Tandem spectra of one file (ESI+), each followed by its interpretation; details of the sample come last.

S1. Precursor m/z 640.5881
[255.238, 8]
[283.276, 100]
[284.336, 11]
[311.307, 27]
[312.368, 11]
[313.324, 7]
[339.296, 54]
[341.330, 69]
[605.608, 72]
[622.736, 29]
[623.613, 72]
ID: Tentative composition C39H78NO5+. Some main peaks are unassigned, so the spectrum may be mixed. It comes off at 1457 s.

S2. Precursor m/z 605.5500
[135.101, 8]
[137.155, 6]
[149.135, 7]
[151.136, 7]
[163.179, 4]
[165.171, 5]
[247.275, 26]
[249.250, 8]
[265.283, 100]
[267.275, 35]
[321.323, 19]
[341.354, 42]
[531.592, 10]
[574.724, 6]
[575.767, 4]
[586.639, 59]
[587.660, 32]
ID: Ion formula C39H73O4+; adduct and structure open. This scan alone may not settle the call. It comes off at 1457 s.

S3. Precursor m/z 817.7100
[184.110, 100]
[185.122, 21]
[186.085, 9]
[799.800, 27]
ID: Tentative composition C47H96N2O6P+. The selected precursor is its M+2 isotope peak. It comes off at 1459 s.

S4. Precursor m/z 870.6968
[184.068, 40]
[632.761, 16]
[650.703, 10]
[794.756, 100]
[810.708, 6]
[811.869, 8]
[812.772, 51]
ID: Tentative composition C50H97NO8P+. This scan alone may not settle the call. Some main peaks are unassigned, so the spectrum may be mixed. It comes off at 1463 s.

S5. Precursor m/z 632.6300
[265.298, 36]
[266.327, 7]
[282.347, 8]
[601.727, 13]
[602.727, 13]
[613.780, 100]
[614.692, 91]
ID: Reads as inorganic or metal-containing ion. It comes off at 1465 s.

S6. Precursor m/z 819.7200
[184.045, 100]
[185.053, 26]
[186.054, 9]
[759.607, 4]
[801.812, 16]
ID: Tentatively the lipid SM 42:0;O2 (C47H97N2O6P, [M+H]+). The selected precursor is its M+2 isotope peak. It comes off at 1470 s.

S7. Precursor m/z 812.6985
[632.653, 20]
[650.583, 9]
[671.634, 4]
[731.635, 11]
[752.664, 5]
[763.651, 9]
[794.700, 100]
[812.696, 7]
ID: Ion formula C48H94NO8+; adduct and structure open. This scan alone may not settle the call. Some main peaks are unassigned, so the spectrum may be mixed. It comes off at 1472 s.

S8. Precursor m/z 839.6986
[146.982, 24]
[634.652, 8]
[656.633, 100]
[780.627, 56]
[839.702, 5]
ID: C47H97N2NaO6P+; most likely C47H97N2O6P as [M+Na]+. No structure assigned. Likely class: Sphingolipids. It comes off at 1473 s.
Annotated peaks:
  m/z 146.982 C2H5NaO4P+
  m/z 634.652 C42H84NO2+
  m/z 780.627 C44H88NNaO6P+
  m/z 839.702 precursor

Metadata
Organism or sample type: Homo sapiens
Acquired on: LTQ Velos ETD
Preparation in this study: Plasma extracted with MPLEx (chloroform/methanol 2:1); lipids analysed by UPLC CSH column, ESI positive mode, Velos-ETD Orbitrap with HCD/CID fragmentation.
Material: blood plasma
Method: LC-MS/MS lipidomics, positive mode
Study: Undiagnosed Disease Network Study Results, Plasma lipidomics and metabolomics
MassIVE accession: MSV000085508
